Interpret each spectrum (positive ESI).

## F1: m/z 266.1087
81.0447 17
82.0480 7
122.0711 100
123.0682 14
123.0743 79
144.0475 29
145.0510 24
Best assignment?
Fragments with one fitting formula: 145.0510 C7H5N4+, 122.0711 C6H8N3+, 81.0447 C4H5N2+. No formula scored well. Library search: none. tR 5.8 min.

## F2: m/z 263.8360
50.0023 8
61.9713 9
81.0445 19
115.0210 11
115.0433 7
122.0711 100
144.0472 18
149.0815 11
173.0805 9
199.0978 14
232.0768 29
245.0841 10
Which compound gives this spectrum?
No formula scored well. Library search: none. tR 5.6 min.

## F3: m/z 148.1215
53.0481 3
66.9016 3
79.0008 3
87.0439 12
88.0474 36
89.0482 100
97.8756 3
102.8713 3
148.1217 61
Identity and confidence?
Precursor loses C3H9N to 89.0482. No formula scored well. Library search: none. tR 6.3 min.

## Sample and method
Instrument: Thermo Fusion
This injection: run type: standard; method: positive ion mode; material: metabolite standards
Study: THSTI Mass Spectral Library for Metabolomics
Tags: metabolomics, standards
Repository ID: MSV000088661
